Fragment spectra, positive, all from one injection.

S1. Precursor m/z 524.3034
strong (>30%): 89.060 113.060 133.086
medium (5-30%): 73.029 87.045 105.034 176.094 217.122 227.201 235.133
Low-mass fragments fit 113.060 C6H9O2+, 89.060 C4H9O2+, 87.045 C4H7O2+, 73.029 C3H5O2+. Often a marker: 89.060 (polyethylene glycol unit); isomers are possible. tR 10.8 min.

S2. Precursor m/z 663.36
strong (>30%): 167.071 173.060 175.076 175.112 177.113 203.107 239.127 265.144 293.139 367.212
Not annotated. tR 10.8 min.

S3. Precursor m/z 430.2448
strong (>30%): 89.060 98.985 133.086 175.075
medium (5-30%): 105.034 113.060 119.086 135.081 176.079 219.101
Low-mass fragments fit 119.086 C9H11+, 113.060 C6H9O2+, 89.060 C4H9O2+. Often a marker: 89.060 (polyethylene glycol unit); isomers are possible. tR 10.8 min.

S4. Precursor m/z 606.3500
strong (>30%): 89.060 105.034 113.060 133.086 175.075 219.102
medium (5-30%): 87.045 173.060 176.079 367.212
Low-mass fragments fit 113.060 C6H9O2+, 89.060 C4H9O2+, 87.045 C4H7O2+. Often a marker: 89.060 (polyethylene glycol unit); isomers are possible. tR 10.8 min.

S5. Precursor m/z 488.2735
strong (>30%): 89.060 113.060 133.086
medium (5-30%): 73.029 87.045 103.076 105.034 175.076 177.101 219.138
Low-mass fragments fit 113.060 C6H9O2+, 103.076 C5H11O2+, 89.060 C4H9O2+, 87.045 C4H7O2+, 73.029 C3H5O2+. Often a marker: 89.060 (polyethylene glycol unit); isomers are possible. tR 10.8 min.

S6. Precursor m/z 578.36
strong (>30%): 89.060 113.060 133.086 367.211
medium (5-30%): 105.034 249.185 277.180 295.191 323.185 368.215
Low-mass fragments fit 113.060 C6H9O2+, 89.060 C4H9O2+. Often a marker: 89.060 (polyethylene glycol unit); isomers are possible. tR 10.8 min.

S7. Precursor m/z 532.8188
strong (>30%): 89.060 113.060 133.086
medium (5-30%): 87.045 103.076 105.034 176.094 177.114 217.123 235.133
Low-mass fragments fit 113.060 C6H9O2+, 103.076 C5H11O2+, 89.060 C4H9O2+, 87.045 C4H7O2+. Often a marker: 89.060 (polyethylene glycol unit); isomers are possible. tR 10.8 min.

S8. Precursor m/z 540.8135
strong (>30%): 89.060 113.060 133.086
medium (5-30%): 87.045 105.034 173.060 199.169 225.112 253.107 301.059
Low-mass fragments fit 113.060 C6H9O2+, 89.060 C4H9O2+, 87.045 C4H7O2+. Often a marker: 89.060 (polyethylene glycol unit); isomers are possible. tR 10.8 min.

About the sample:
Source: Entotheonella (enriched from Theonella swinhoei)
MS platform: Q Exactive
Preparation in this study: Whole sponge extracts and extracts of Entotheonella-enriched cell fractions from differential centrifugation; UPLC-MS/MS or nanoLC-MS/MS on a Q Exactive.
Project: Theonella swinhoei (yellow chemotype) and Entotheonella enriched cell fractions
